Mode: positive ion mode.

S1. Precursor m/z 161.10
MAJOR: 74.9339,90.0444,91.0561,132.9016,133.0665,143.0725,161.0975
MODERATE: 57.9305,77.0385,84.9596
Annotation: Likely inorganic or metal-containing ion. This scan alone may not settle the call. Eluted at 465 s.

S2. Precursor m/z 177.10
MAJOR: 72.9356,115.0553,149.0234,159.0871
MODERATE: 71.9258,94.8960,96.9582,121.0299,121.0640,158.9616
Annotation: Likely inorganic or metal-containing ion. This scan alone may not settle the call. Eluted at 465 s.

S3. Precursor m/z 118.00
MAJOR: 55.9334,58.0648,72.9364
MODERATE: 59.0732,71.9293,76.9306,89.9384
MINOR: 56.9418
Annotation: Likely inorganic or metal-containing ion. Eluted at 465 s.

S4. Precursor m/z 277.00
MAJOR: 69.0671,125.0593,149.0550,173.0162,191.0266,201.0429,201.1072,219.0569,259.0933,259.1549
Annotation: Likely inorganic or metal-containing ion. This scan alone may not settle the call. Eluted at 465 s.

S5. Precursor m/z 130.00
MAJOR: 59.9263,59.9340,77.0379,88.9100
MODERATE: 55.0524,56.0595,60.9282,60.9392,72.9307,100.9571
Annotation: Likely inorganic or metal-containing ion. Eluted at 465 s.

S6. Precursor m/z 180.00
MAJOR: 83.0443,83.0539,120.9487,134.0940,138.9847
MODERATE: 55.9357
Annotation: Likely inorganic or metal-containing ion. This scan alone may not settle the call. Eluted at 466 s.

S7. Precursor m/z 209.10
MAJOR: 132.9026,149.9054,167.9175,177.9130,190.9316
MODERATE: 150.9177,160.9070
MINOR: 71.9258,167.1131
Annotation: Likely inorganic or metal-containing ion. Eluted at 466 s.

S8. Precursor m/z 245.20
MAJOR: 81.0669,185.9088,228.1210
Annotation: Likely inorganic or metal-containing ion. This scan alone may not settle the call. Eluted at 466 s.

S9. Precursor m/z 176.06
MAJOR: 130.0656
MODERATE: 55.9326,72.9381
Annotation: Likely inorganic or metal-containing ion. This scan alone may not settle the call. Eluted at 467 s.

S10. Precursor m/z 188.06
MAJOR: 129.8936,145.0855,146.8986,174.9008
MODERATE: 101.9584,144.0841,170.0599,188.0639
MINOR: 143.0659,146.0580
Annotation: Likely inorganic or metal-containing ion. Eluted at 467 s.

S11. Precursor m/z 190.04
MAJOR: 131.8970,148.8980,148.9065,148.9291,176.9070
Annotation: Likely inorganic or metal-containing ion. This scan alone may not settle the call. Eluted at 467 s.

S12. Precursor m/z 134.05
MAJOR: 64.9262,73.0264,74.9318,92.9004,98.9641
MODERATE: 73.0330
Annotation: Likely inorganic or metal-containing ion. This scan alone may not settle the call. Eluted at 467 s.

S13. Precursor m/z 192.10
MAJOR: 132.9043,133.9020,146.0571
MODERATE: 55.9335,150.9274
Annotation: Likely inorganic or metal-containing ion. This scan alone may not settle the call. Eluted at 467 s.

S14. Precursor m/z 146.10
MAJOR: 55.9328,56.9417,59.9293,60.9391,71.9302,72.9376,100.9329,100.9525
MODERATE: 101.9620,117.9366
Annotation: Likely inorganic or metal-containing ion. Eluted at 467 s.

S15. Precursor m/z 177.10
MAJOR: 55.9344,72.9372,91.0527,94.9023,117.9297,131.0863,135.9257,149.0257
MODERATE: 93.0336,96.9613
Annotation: Likely inorganic or metal-containing ion. This scan alone may not settle the call. Eluted at 468 s.

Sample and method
Sample origin: Mus musculus
MS platform: ABI Sciex 5600 TripleTOF
Genotype: Ahr knockout (Ahr-/-)
Material: serum
Treatment: none (chow diet)
Data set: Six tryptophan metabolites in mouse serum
